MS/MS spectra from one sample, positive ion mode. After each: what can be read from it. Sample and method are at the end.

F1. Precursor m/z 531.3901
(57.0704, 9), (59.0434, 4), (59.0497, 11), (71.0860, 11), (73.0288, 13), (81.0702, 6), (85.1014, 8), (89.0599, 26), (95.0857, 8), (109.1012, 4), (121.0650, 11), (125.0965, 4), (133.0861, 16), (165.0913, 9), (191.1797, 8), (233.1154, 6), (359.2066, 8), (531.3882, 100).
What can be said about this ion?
Best ion formula, uncertain: C27H56NaO8+. Another ion of the same compound would help confirm this. RT = 4.8 min.
Annotated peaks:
  m/z 57.0704 C4H9+
  m/z 59.0497 C3H7O+
  m/z 71.0860 C5H11+
  m/z 73.0288 C3H5O2+
  m/z 81.0702 C6H9+
  m/z 85.1014 C6H13+
  m/z 95.0857 C7H11+
  m/z 109.1012 C8H13+
  m/z 121.0650 C8H9O+
  m/z 125.0965 C8H13O+
  m/z 165.0913 C10H13O2+
  m/z 191.1797 C14H23+
  m/z 359.2066 C16H32NaO7+
  m/z 531.3882 precursor

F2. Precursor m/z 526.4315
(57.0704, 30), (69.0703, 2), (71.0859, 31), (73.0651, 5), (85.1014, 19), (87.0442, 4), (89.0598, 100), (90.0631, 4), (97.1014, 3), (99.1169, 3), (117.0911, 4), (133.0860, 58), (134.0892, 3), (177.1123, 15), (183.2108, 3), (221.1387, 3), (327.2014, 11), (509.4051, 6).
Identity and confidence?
[M+NH4]+ of C27H56O8; a weak lead is CCCCCCCCCCCCCOCCOCCOCCOCCOCCOCCOCCO or something close to it. RT = 4.8 min.
Chance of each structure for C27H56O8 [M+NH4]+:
  CCCCCCCCCCCCCOCCOCCOCCOCCOCCOCCOCCO (0.69)
  CC(C)CCCCCCCCCCOCCOCCOCCOCCOCCOCCOCCO (0.04)
  other (0.27)
Annotated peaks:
  m/z 57.0704 C4H9+
  m/z 71.0859 C5H11+
  m/z 73.0651 C4H9O+
  m/z 85.1014 C6H13+
  m/z 327.2014 C14H31O8+
  m/z 509.4051 C27H57O8+

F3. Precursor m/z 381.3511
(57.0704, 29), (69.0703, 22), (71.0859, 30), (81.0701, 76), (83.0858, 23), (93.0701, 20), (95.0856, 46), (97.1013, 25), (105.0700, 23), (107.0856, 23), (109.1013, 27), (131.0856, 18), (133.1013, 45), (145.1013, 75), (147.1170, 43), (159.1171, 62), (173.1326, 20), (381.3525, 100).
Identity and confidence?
Likely formula C28H48O2 ([M+H-2H2O]+, ion C28H45+). Likely class: Steroids and steroid derivatives. RT = 4.8 min.
Chance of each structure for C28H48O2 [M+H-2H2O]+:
  CC(C)C(C)CCC(C)C1CCC2C3C(O)C=C4CC(O)CCC4(C)C3CCC12C (0.10)
  other (0.90)
Annotated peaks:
  m/z 57.0704 C4H9+
  m/z 69.0703 C5H9+
  m/z 71.0859 C5H11+
  m/z 81.0701 C6H9+
  m/z 83.0858 C6H11+
  m/z 93.0701 C7H9+
  m/z 95.0856 C7H11+
  m/z 97.1013 C7H13+
  m/z 105.0700 C8H9+
  m/z 107.0856 C8H11+
  m/z 109.1013 C8H13+
  m/z 131.0856 C10H11+
  m/z 133.1013 C10H13+
  m/z 145.1013 C11H13+
  m/z 147.1170 C11H15+
  m/z 159.1171 C12H15+
  m/z 173.1326 C13H17+
  m/z 381.3525 precursor

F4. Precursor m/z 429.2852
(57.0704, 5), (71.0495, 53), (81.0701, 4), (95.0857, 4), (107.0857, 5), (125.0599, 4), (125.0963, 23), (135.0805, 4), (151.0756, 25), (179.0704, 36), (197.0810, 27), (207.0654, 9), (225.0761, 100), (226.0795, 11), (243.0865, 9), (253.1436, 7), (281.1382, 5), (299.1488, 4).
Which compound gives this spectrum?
Likely formula C23H40O7 ([M+H]+, ion C23H41O7+). RT = 4.9 min.
Annotated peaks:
  m/z 57.0704 C4H9+
  m/z 71.0495 C4H7O+
  m/z 107.0857 C8H11+
  m/z 125.0963 C8H13O+
  m/z 151.0756 C9H11O2+
  m/z 179.0704 C10H11O3+
  m/z 197.0810 C10H13O4+
  m/z 207.0654 C11H11O4+
  m/z 225.0761 C11H13O5+
  m/z 243.0865 C11H15O6+
  m/z 253.1436 C14H21O4+

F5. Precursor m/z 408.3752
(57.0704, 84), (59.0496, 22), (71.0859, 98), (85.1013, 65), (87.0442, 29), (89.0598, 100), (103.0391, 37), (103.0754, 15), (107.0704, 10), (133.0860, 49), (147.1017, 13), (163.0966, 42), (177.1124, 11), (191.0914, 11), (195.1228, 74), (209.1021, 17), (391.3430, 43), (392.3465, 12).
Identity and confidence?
By mass alone: 107.0704 C4H11O3+, 103.0391 C4H7O3+, 89.0598 C4H9O2+, 87.0442 C4H7O2+, 85.1013 C6H13+, 71.0859 C5H11+, 59.0496 C3H7O+, 57.0704 C4H9+. Commonly read as 89.0598 (polyethylene glycol unit), though other structures fit. No formula scored well. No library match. RT = 4.8 min

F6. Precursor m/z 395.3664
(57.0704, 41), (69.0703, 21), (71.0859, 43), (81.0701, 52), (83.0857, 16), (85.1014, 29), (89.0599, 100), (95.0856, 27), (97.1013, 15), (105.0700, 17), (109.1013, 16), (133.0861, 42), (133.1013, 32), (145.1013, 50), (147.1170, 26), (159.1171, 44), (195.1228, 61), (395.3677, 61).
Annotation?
Likely formula C29H50O2 ([M+H-2H2O]+, ion C29H47+). A better scan would help confirm this. RT = 4.9 min.
Annotated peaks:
  m/z 57.0704 C4H9+
  m/z 69.0703 C5H9+
  m/z 71.0859 C5H11+
  m/z 81.0701 C6H9+
  m/z 83.0857 C6H11+
  m/z 85.1014 C6H13+
  m/z 95.0856 C7H11+
  m/z 97.1013 C7H13+
  m/z 105.0700 C8H9+
  m/z 109.1013 C8H13+
  m/z 133.1013 C10H13+
  m/z 145.1013 C11H13+
  m/z 147.1170 C11H15+
  m/z 159.1171 C12H15+
  m/z 395.3677 precursor

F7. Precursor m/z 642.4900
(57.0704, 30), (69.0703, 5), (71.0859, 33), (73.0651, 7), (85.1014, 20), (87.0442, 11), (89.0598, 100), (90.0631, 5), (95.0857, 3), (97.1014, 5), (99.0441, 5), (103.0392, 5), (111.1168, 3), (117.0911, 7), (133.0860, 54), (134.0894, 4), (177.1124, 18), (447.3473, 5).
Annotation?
Best ion formula, uncertain: C33H69O11+. The selected precursor is its M+1 isotope peak. RT = 4.8 min

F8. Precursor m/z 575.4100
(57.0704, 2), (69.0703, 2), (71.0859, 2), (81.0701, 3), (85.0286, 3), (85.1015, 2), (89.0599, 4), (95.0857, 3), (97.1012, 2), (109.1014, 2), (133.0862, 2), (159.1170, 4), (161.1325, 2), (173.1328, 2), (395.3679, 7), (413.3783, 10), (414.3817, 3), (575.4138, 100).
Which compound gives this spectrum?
Best ion formula, uncertain: C29H60NaO9+. Another ion of the same compound would help confirm this. RT = 4.8 min.
Annotated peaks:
  m/z 57.0704 C4H9+
  m/z 69.0703 C5H9+
  m/z 71.0859 C5H11+
  m/z 81.0701 C6H9+
  m/z 85.0286 C4H5O2+
  m/z 85.1015 C6H13+
  m/z 89.0599 C4H9O2+
  m/z 95.0857 C7H11+
  m/z 97.1012 C7H13+
  m/z 109.1014 C8H13+
  m/z 133.0862 C6H13O3+
  m/z 159.1170 C12H15+
  m/z 161.1325 C12H17+
  m/z 173.1328 C13H17+
  m/z 575.4138 precursor

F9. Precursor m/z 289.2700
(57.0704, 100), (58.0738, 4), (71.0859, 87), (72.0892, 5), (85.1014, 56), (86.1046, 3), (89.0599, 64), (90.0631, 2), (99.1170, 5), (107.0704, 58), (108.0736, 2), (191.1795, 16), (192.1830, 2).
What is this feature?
By mass alone: 89.0599 C4H9O2+, 85.1014 C6H13+, 71.0859 C5H11+, 57.0704 C4H9+. Commonly read as 89.0599 (polyethylene glycol unit), though other structures fit. No formula scored well. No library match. RT = 4.8 min

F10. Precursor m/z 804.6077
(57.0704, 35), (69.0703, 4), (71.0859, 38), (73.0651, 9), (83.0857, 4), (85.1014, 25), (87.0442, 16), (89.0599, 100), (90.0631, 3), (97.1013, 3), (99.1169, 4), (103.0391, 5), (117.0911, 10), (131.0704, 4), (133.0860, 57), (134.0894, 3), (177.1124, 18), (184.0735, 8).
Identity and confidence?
[M+NH4]+ of C40H82O14; a weak lead is CCCCCCCCCCCCCCOCCOCCOCCOCCOCCOCCOCCOCCOCCOCCOCCOCCOCCO or something close to it. RT = 4.8 min.
Chance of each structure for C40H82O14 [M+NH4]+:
  CCCCCCCCCCCCCCOCCOCCOCCOCCOCCOCCOCCOCCOCCOCCOCCOCCOCCO (0.52)
  other (0.48)
Annotated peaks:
  m/z 57.0704 C4H9+
  m/z 69.0703 C5H9+
  m/z 71.0859 C5H11+
  m/z 73.0651 C4H9O+
  m/z 83.0857 C6H11+
  m/z 85.1014 C6H13+
  m/z 87.0442 C4H7O2+
  m/z 89.0599 C4H9O2+
  m/z 103.0391 C4H7O3+
  m/z 117.0911 C6H13O2+
  m/z 133.0860 C6H13O3+
  m/z 177.1124 C8H17O4+

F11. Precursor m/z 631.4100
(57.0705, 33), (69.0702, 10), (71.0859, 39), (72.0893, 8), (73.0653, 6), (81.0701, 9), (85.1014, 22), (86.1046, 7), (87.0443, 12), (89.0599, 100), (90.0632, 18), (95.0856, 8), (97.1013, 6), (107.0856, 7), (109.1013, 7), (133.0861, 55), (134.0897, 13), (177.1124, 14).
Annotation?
By mass alone: 109.1013 C8H13+, 107.0856 C8H11+, 97.1013 C7H13+, 95.0856 C7H11+, 89.0599 C4H9O2+, 87.0443 C4H7O2+, 85.1014 C6H13+, 81.0701 C6H9+, 73.0653 C4H9O+, 71.0859 C5H11+, 69.0702 C5H9+, 57.0705 C4H9+. Commonly read as 89.0599 (polyethylene glycol unit), though other structures fit. No formula scored well. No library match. RT = 4.9 min

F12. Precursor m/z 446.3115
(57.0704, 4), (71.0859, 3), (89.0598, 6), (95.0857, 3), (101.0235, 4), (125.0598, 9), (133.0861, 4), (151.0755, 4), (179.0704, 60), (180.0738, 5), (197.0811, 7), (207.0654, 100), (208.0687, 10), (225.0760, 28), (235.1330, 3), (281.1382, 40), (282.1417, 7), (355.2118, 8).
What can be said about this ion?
Likely formula C23H40O7 ([M+NH4]+, ion C23H44NO7+). RT = 4.8 min.
Annotated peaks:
  m/z 57.0704 C4H9+
  m/z 89.0598 C4H9O2+
  m/z 125.0598 C7H9O2+
  m/z 151.0755 C9H11O2+
  m/z 179.0704 C10H11O3+
  m/z 197.0811 C10H13O4+
  m/z 207.0654 C11H11O4+
  m/z 225.0760 C11H13O5+

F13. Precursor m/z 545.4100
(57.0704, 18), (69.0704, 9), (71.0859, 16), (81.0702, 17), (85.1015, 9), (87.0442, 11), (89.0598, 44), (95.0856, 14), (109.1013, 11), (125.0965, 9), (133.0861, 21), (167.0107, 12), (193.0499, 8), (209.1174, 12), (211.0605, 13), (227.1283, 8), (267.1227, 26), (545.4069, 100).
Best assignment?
By mass alone: 109.1013 C8H13+, 95.0856 C7H11+, 89.0598 C4H9O2+, 87.0442 C4H7O2+, 85.1015 C6H13+, 81.0702 C6H9+, 71.0859 C5H11+, 69.0704 C5H9+, 57.0704 C4H9+. Commonly read as 89.0598 (polyethylene glycol unit), though other structures fit. No formula scored well. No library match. RT = 4.9 min

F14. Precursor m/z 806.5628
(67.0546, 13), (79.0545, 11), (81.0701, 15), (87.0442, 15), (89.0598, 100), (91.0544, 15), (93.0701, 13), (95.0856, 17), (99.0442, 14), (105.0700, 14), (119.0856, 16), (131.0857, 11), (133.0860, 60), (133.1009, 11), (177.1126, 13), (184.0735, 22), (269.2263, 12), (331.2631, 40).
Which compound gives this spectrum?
By mass alone: 133.1009 C10H13+, 131.0857 C10H11+, 119.0856 C9H11+, 105.0700 C8H9+, 95.0856 C7H11+, 93.0701 C7H9+, 91.0544 C7H7+, 89.0598 C4H9O2+, 87.0442 C4H7O2+, 81.0701 C6H9+, 79.0545 C6H7+, 67.0546 C5H7+. Commonly read as 89.0598 (polyethylene glycol unit), though other structures fit. No formula scored well. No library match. RT = 4.9 min

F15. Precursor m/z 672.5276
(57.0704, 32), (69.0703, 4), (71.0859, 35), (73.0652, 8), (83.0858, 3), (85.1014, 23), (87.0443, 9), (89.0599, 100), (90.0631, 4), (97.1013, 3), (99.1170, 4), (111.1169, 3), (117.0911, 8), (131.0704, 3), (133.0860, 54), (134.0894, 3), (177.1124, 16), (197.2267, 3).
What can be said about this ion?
[M+NH4]+ of C34H70O11; a weak lead is CCCCCCCCCCCCCCOCCOCCOCCOCCOCCOCCOCCOCCOCCOCCO or something close to it. RT = 4.9 min.
Chance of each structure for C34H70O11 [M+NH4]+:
  CCCCCCCCCCCCCCOCCOCCOCCOCCOCCOCCOCCOCCOCCOCCO (0.59)
  other (0.41)
Annotated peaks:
  m/z 57.0704 C4H9+
  m/z 71.0859 C5H11+
  m/z 73.0652 C4H9O+
  m/z 85.1014 C6H13+
  m/z 87.0443 C4H7O2+
  m/z 89.0599 C4H9O2+
  m/z 117.0911 C6H13O2+
  m/z 133.0860 C6H13O3+
  m/z 177.1124 C8H17O4+

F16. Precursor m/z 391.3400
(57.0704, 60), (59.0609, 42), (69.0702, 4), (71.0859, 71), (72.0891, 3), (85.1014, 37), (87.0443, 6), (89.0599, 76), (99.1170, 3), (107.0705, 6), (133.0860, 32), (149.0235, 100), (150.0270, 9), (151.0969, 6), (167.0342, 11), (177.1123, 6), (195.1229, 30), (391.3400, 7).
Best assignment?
Likely formula C22H46O5 ([M+H]+, ion C22H47O5+). RT = 4.8 min.
Chance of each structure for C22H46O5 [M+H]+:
  2-[2-[2-(2-tetradecoxyethoxy)ethoxy]ethoxy]ethanol, CCCCCCCCCCCCCCOCCOCCOCCOCCO (0.46)
  other (0.54)
Annotated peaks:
  m/z 57.0704 C4H9+
  m/z 69.0702 C5H9+
  m/z 71.0859 C5H11+
  m/z 85.1014 C6H13+
  m/z 87.0443 C4H7O2+
  m/z 107.0705 C4H11O3+
  m/z 151.0969 C6H15O4+
  m/z 195.1229 C8H19O5+
  m/z 391.3400 precursor

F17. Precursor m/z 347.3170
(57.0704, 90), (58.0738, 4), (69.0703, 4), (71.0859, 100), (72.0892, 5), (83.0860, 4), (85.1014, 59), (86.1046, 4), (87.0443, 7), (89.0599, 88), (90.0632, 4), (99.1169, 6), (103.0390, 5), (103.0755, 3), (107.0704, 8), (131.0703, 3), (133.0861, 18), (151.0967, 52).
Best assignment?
Likely 2-[2-(2-tetradecoxyethoxy)ethoxy]ethanol, CCCCCCCCCCCCCCOCCOCCOCCO or a close isomer (C20H42O4, [M+H]+). RT = 4.9 min.
Chance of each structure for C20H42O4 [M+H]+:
  2-[2-(2-tetradecoxyethoxy)ethoxy]ethanol, CCCCCCCCCCCCCCOCCOCCOCCO (0.70)
  other (0.30)
Annotated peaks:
  m/z 57.0704 C4H9+
  m/z 71.0859 C5H11+
  m/z 83.0860 C6H11+
  m/z 85.1014 C6H13+
  m/z 87.0443 C4H7O2+
  m/z 99.1169 C7H15+
  m/z 103.0390 C4H7O3+
  m/z 107.0704 C4H11O3+
  m/z 151.0967 C6H15O4+

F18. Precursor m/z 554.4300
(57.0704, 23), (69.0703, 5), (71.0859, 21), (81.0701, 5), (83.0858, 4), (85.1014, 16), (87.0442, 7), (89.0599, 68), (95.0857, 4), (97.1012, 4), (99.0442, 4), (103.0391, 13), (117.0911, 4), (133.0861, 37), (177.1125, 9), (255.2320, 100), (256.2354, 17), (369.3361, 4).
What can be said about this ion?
[M+NH4]+ of C28H56O9; a weak lead is CCCCCCCCCCCCCC(=O)OCCOCCOCCOCCOCCOCCOCCO or something close to it. RT = 4.9 min.
Chance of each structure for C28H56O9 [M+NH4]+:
  CCCCCCCCCCCCCC(=O)OCCOCCOCCOCCOCCOCCOCCO (0.65)
  other (0.35)
Annotated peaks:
  m/z 57.0704 C4H9+
  m/z 69.0703 C5H9+
  m/z 71.0859 C5H11+
  m/z 81.0701 C6H9+
  m/z 83.0858 C6H11+
  m/z 85.1014 C6H13+
  m/z 87.0442 C4H7O2+
  m/z 89.0599 C4H9O2+
  m/z 95.0857 C7H11+
  m/z 97.1012 C7H13+
  m/z 99.0442 C5H7O2+
  m/z 103.0391 C4H7O3+
  m/z 133.0861 C6H13O3+
  m/z 177.1125 C8H17O4+
  m/z 255.2320 C16H31O2+

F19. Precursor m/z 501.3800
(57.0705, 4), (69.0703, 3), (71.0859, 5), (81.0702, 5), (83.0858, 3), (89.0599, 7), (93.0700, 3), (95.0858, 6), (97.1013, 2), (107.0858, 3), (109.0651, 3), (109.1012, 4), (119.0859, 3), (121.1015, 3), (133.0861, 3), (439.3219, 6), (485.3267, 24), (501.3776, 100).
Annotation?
By mass alone: 121.1015 C9H13+, 119.0859 C9H11+, 109.1012 C8H13+, 107.0858 C8H11+, 97.1013 C7H13+, 95.0858 C7H11+, 93.0700 C7H9+, 89.0599 C4H9O2+, 83.0858 C6H11+, 81.0702 C6H9+, 71.0859 C5H11+, 69.0703 C5H9+, 57.0705 C4H9+. Commonly read as 89.0599 (polyethylene glycol unit), though other structures fit. No formula scored well. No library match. RT = 4.9 min

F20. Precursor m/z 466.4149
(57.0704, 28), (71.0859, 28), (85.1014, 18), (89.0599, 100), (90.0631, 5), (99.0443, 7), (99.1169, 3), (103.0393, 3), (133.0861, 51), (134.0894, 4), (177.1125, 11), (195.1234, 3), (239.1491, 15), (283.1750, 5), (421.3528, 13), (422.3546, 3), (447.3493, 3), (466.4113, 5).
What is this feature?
By mass alone: 89.0599 C4H9O2+, 85.1014 C6H13+, 71.0859 C5H11+, 57.0704 C4H9+. Commonly read as 89.0599 (polyethylene glycol unit), though other structures fit. No formula scored well. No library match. RT = 4.8 min

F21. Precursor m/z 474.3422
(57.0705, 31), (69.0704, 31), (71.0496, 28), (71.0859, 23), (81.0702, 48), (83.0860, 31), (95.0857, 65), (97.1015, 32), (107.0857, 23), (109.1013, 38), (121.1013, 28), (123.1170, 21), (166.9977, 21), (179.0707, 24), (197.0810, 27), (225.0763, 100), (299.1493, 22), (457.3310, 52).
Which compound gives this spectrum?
Best ion formula, uncertain: C23H49NNaO7+. Another ion of the same compound would help confirm this. RT = 4.9 min.
Annotated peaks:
  m/z 57.0705 C4H9+
  m/z 69.0704 C5H9+
  m/z 71.0496 C4H7O+
  m/z 71.0859 C5H11+
  m/z 81.0702 C6H9+
  m/z 83.0860 C6H11+
  m/z 95.0857 C7H11+
  m/z 97.1015 C7H13+
  m/z 107.0857 C8H11+
  m/z 109.1013 C8H13+
  m/z 121.1013 C9H13+
  m/z 123.1170 C9H15+
  m/z 179.0707 C10H11O3+
  m/z 197.0810 C10H13O4+

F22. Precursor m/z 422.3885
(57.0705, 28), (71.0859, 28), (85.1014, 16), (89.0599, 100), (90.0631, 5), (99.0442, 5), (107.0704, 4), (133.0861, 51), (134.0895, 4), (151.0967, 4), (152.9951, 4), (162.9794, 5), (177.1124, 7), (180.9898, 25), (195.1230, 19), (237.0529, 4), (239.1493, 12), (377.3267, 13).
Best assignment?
By mass alone: 89.0599 C4H9O2+, 85.1014 C6H13+, 71.0859 C5H11+, 57.0705 C4H9+. Commonly read as 89.0599 (polyethylene glycol unit), though other structures fit. No formula scored well. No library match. RT = 4.8 min

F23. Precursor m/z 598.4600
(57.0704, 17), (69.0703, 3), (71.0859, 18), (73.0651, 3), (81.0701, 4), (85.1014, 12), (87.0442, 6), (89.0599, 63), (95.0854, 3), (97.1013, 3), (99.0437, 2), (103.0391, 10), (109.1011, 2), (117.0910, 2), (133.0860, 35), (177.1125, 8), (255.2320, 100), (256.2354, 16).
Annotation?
By mass alone: 103.0391 C4H7O3+, 89.0599 C4H9O2+, 87.0442 C4H7O2+, 85.1014 C6H13+, 71.0859 C5H11+, 57.0704 C4H9+. Commonly read as 89.0599 (polyethylene glycol unit), though other structures fit. No formula scored well. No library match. RT = 4.9 min

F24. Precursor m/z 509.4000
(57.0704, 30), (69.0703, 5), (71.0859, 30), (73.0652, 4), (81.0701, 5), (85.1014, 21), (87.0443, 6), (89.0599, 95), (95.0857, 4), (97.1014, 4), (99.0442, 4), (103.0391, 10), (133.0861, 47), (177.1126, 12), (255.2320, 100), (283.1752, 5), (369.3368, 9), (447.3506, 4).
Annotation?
By mass alone: 103.0391 C4H7O3+, 89.0599 C4H9O2+, 87.0443 C4H7O2+, 85.1014 C6H13+, 71.0859 C5H11+, 69.0703 C5H9+, 57.0704 C4H9+. Commonly read as 89.0599 (polyethylene glycol unit), though other structures fit. No formula scored well. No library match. RT = 4.9 min

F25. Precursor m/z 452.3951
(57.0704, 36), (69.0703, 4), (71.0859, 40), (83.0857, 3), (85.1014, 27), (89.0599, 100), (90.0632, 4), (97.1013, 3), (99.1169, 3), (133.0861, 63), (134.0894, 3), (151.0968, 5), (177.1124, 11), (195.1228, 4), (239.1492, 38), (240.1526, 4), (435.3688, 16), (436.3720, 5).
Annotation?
[M+NH4]+ of C24H50O6; a weak lead is CCCCCCCCCCCCCCOCCOCCOCCOCCOCCO or something close to it. Likely class: Organooxygen compounds. RT = 4.9 min.
Chance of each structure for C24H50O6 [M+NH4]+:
  CCCCCCCCCCCCCCOCCOCCOCCOCCOCCO (0.55)
  other (0.45)
Annotated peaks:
  m/z 57.0704 C4H9+
  m/z 69.0703 C5H9+
  m/z 71.0859 C5H11+
  m/z 85.1014 C6H13+
  m/z 151.0968 C6H15O4+
  m/z 239.1492 C10H23O6+
  m/z 435.3688 C24H51O6+

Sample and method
Species: Homo sapiens
Instrument: Q Exactive
Run details: extract: ethanol-water (9:1); material: feces; time: day 2; method: C18 reverse phase, positive ESI, Q Exactive
